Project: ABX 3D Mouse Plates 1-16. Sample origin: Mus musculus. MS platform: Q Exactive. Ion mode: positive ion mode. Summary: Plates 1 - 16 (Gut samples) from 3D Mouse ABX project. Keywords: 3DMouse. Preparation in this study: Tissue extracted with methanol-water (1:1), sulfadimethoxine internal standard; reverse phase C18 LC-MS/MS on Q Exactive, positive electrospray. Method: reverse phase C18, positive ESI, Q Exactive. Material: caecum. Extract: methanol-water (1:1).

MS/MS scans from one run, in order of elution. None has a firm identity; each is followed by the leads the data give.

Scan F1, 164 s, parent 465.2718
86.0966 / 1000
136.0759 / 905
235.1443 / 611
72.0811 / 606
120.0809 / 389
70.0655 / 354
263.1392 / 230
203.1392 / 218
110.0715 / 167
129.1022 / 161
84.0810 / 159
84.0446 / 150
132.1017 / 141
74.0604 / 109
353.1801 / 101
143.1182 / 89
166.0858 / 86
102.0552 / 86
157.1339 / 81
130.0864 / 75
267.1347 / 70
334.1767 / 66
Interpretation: Ion C23H37N4O6+, likely [M+H]+ of C23H36N4O6; structure open.
Fragment ions: m/z 70.0655 C4H8N+; m/z 72.0811 C4H10N+; m/z 74.0604 C3H8NO+; m/z 84.0446 C4H6NO+; m/z 84.0810 C5H10N+; m/z 86.0966 C5H12N+; m/z 102.0552 C4H8NO2+; m/z 110.0715 C5H8N3+; m/z 120.0809 C8H10N+; m/z 130.0864 C6H12NO2+; m/z 132.1017 C6H14NO2+; m/z 136.0759 C8H10NO+; m/z 143.1182 C7H15N2O+; m/z 157.1339 C8H17N2O+; m/z 166.0858 C9H12NO2+; m/z 203.1392 C9H19N2O3+; m/z 235.1443 C13H19N2O2+; m/z 263.1392 C14H19N2O3+; m/z 267.1347 C13H19N2O4+; m/z 334.1767 C17H24N3O4+

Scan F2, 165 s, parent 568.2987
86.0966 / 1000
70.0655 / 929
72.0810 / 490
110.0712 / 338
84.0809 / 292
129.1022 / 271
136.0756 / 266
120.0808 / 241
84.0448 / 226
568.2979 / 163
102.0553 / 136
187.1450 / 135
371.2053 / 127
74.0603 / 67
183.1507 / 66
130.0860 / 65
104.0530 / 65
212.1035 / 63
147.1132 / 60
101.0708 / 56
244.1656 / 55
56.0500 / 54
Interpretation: Fragments with one fitting formula: 147.1132 C6H15N2O2+, 120.0808 C8H10N+, 110.0712 C5H8N3+, 102.0553 C4H8NO2+, 101.0708 C4H9N2O+, 86.0966 C5H12N+, 84.0809 C5H10N+, 84.0448 C4H6NO+, 74.0603 C3H8NO+, 72.0810 C4H10N+, 70.0655 C4H8N+, 56.0500 C3H6N+. Tentative formulas, best first: C29H43N3NaO7+ 0.15.

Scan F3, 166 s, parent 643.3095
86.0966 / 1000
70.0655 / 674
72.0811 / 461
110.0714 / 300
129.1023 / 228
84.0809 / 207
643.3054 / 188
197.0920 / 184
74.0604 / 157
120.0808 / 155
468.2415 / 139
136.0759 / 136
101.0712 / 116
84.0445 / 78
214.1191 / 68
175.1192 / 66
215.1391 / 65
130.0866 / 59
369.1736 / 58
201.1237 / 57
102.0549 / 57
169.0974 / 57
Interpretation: Fragments with one fitting formula: 169.0974 C8H13N2O2+, 136.0759 C8H10NO+, 130.0866 C6H12NO2+, 120.0808 C8H10N+, 110.0714 C5H8N3+, 102.0549 C4H8NO2+, 101.0712 C4H9N2O+, 86.0966 C5H12N+, 84.0809 C5H10N+, 84.0445 C4H6NO+, 74.0604 C3H8NO+, 72.0811 C4H10N+, 70.0655 C4H8N+.

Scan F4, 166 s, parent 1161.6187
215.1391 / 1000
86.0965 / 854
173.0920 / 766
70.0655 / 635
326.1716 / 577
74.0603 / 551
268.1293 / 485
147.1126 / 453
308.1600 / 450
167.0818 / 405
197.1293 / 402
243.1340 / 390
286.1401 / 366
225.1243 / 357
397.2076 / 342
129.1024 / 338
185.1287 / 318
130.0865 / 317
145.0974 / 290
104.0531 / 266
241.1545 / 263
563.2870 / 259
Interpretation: Best ion formula, uncertain: C50H89N12O17S+.
Fragment ions: m/z 70.0655 C4H8N+; m/z 74.0603 C3H8NO+; m/z 86.0965 C5H12N+; m/z 104.0531 C4H10NS+; m/z 130.0865 C6H12NO2+; m/z 145.0974 C6H13N2O2+; m/z 147.1126 C6H15N2O2+; m/z 173.0920 C7H13N2O3+; m/z 185.1287 C9H17N2O2+; m/z 215.1391 C10H19N2O3+; m/z 308.1600 C15H22N3O4+

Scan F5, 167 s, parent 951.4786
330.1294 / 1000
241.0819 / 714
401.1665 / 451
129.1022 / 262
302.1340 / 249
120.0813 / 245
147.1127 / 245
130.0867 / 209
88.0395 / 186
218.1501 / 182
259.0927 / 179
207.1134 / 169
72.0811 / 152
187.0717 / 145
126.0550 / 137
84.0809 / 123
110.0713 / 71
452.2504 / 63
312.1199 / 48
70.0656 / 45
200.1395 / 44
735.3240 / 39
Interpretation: Fragments with one fitting formula: 147.1127 C6H15N2O2+, 130.0867 C6H12NO2+, 126.0550 C6H8NO2+, 120.0813 C8H10N+, 110.0713 C5H8N3+, 88.0395 C3H6NO2+, 84.0809 C5H10N+, 72.0811 C4H10N+.

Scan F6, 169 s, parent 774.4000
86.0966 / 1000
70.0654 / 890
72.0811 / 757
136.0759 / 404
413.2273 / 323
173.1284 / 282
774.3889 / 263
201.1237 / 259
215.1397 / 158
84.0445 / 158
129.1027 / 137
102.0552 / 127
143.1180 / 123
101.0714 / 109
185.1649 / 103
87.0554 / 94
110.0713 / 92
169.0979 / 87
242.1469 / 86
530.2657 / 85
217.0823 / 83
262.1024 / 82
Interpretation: Best ion formula, uncertain: C33H60N9O8S2+. Another ion of the same compound would help confirm this.
Fragment ions: m/z 70.0654 C4H8N+; m/z 72.0811 C4H10N+; m/z 84.0445 C4H6NO+; m/z 86.0966 C5H12N+; m/z 87.0554 C3H7N2O+; m/z 101.0714 C4H9N2O+; m/z 102.0552 C4H8NO2+; m/z 110.0713 C5H8N3+; m/z 136.0759 C8H10NO+; m/z 143.1180 C7H15N2O+; m/z 173.1284 C8H17N2O2+; m/z 185.1649 C10H21N2O+; m/z 201.1237 C9H17N2O3+; m/z 215.1397 C10H19N2O3+; m/z 530.2657 C23H40N5O7S+

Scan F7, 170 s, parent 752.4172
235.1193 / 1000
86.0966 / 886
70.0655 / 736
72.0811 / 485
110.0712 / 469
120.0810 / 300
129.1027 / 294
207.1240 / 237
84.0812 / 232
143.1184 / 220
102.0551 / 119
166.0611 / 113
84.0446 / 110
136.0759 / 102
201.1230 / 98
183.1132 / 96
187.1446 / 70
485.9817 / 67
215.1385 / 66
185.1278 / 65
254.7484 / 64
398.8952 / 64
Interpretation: Fragments with one fitting formula: 143.1184 C7H15N2O+, 136.0759 C8H10NO+, 120.0810 C8H10N+, 110.0712 C5H8N3+, 102.0551 C4H8NO2+, 86.0966 C5H12N+, 84.0812 C5H10N+, 84.0446 C4H6NO+, 72.0811 C4H10N+, 70.0655 C4H8N+.

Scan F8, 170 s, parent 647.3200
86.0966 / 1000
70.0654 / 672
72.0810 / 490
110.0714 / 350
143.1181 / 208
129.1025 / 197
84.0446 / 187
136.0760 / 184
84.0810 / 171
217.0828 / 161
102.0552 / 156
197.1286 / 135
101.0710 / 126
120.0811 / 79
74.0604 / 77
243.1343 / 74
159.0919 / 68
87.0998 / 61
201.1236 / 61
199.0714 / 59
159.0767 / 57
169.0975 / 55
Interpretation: Fragments with one fitting formula: 169.0975 C8H13N2O2+, 159.0919 C10H11N2+, 159.0767 C6H11N2O3+, 143.1181 C7H15N2O+, 136.0760 C8H10NO+, 120.0811 C8H10N+, 110.0714 C5H8N3+, 102.0552 C4H8NO2+, 101.0710 C4H9N2O+, 86.0966 C5H12N+, 84.0810 C5H10N+, 84.0446 C4H6NO+, 74.0604 C3H8NO+, 72.0810 C4H10N+, 70.0654 C4H8N+.

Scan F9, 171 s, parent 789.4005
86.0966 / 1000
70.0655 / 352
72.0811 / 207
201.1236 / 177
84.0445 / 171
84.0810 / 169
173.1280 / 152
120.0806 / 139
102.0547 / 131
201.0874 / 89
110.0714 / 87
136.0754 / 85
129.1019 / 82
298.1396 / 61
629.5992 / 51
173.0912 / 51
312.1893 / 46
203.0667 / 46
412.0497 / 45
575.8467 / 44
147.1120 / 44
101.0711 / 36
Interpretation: Fragments with one fitting formula: 120.0806 C8H10N+, 110.0714 C5H8N3+, 102.0547 C4H8NO2+, 86.0966 C5H12N+, 84.0810 C5H10N+, 84.0445 C4H6NO+, 72.0811 C4H10N+, 70.0655 C4H8N+.

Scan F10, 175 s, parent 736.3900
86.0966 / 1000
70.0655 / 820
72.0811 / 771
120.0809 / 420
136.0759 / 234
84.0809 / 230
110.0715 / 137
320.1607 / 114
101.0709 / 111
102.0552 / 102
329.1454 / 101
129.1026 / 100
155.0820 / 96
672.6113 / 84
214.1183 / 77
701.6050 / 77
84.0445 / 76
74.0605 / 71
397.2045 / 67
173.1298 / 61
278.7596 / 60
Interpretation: Fragments with one fitting formula: 155.0820 C7H11N2O2+, 136.0759 C8H10NO+, 120.0809 C8H10N+, 110.0715 C5H8N3+, 102.0552 C4H8NO2+, 101.0709 C4H9N2O+, 86.0966 C5H12N+, 84.0809 C5H10N+, 84.0445 C4H6NO+, 74.0605 C3H8NO+, 72.0811 C4H10N+, 70.0655 C4H8N+.

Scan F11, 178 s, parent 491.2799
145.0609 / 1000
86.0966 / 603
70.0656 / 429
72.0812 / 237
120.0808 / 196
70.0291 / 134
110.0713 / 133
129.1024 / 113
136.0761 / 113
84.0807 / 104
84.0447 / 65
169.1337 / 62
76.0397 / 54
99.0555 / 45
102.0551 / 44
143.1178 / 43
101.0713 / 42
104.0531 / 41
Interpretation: Fragments with one fitting formula: 169.1337 C9H17N2O+, 145.0609 C5H9N2O3+, 136.0761 C8H10NO+, 120.0808 C8H10N+, 110.0713 C5H8N3+, 86.0966 C5H12N+, 84.0807 C5H10N+, 84.0447 C4H6NO+, 76.0397 C2H6NO2+, 72.0812 C4H10N+, 70.0656 C4H8N+, 70.0291 C3H4NO+. Tentative formulas, best first: C24H39N6O3S+ 0.12.

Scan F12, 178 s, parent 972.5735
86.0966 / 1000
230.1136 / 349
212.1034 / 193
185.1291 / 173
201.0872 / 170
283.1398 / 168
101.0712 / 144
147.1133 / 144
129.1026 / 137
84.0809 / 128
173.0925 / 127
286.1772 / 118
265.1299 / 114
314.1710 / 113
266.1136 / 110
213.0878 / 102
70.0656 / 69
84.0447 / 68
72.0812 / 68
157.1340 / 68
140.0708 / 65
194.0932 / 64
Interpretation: Fragments with one fitting formula: 173.0925 C7H13N2O3+, 157.1340 C8H17N2O+, 147.1133 C6H15N2O2+, 140.0708 C7H10NO2+, 101.0712 C4H9N2O+, 86.0966 C5H12N+, 84.0809 C5H10N+, 84.0447 C4H6NO+, 72.0812 C4H10N+, 70.0656 C4H8N+.

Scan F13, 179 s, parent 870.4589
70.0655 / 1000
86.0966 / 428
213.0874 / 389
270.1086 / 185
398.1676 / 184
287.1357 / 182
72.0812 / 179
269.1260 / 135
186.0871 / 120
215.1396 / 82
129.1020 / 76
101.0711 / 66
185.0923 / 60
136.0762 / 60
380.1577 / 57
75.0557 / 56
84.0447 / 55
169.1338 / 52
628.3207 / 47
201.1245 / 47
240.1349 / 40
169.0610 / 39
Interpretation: Ion C38H64N9O14+, likely [M+H]+ of C38H63N9O14; structure open.
Fragment ions: m/z 70.0655 C4H8N+; m/z 72.0812 C4H10N+; m/z 75.0557 C2H7N2O+; m/z 84.0447 C4H6NO+; m/z 86.0966 C5H12N+; m/z 101.0711 C4H9N2O+; m/z 136.0762 C8H10NO+; m/z 169.1338 C9H17N2O+; m/z 185.0923 C8H13N2O3+; m/z 186.0871 C7H12N3O3+; m/z 201.1245 C9H17N2O3+; m/z 213.0874 C9H13N2O4+; m/z 215.1396 C10H19N2O3+; m/z 269.1260 C12H13N8+; m/z 270.1086 C11H16N3O5+

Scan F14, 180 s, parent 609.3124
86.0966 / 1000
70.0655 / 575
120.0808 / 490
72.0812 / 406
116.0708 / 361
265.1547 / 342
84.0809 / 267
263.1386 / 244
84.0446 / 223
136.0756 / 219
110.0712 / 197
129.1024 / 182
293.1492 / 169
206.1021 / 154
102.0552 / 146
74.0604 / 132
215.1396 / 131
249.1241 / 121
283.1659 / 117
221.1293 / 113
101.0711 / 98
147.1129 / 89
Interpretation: Best ion formula, uncertain: C29H45N4O10+. A better scan would help confirm this.
Fragment ions: m/z 70.0655 C4H8N+; m/z 72.0812 C4H10N+; m/z 74.0604 C3H8NO+; m/z 84.0446 C4H6NO+; m/z 84.0809 C5H10N+; m/z 86.0966 C5H12N+; m/z 101.0711 C4H9N2O+; m/z 102.0552 C4H8NO2+; m/z 110.0712 C5H8N3+; m/z 116.0708 C5H10NO2+; m/z 120.0808 C8H10N+; m/z 136.0756 C8H10NO+; m/z 147.1129 C6H15N2O2+; m/z 206.1021 C8H16NO5+; m/z 215.1396 C10H19N2O3+; m/z 221.1293 C12H17N2O2+; m/z 249.1241 C13H17N2O3+; m/z 263.1386 C14H19N2O3+; m/z 265.1547 C14H21N2O3+; m/z 283.1659 C14H23N2O4+; m/z 293.1492 C15H21N2O4+

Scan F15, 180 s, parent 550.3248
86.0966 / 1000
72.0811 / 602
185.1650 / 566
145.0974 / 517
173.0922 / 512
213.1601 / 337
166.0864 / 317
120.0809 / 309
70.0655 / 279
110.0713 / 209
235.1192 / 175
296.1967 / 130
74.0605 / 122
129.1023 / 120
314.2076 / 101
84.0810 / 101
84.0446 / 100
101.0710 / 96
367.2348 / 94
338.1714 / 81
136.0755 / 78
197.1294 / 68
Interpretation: Ion C27H44N5O7+, likely [M+H]+ of C27H43N5O7; structure open. Likely class: Carboxylic acids and derivatives.
Fragment ions: m/z 70.0655 C4H8N+; m/z 72.0811 C4H10N+; m/z 74.0605 C3H8NO+; m/z 84.0446 C4H6NO+; m/z 84.0810 C5H10N+; m/z 86.0966 C5H12N+; m/z 101.0710 C4H9N2O+; m/z 110.0713 C5H8N3+; m/z 120.0809 C8H10N+; m/z 136.0755 C8H10NO+; m/z 145.0974 C6H13N2O2+; m/z 166.0864 C9H12NO2+; m/z 173.0922 C7H13N2O3+; m/z 185.1650 C10H21N2O+; m/z 197.1294 C10H17N2O2+; m/z 213.1601 C11H21N2O2+; m/z 235.1192 C11H15N4O2+; m/z 296.1967 C15H26N3O3+; m/z 314.2076 C15H28N3O4+; m/z 338.1714 C16H24N3O5+; m/z 367.2348 C18H31N4O4+
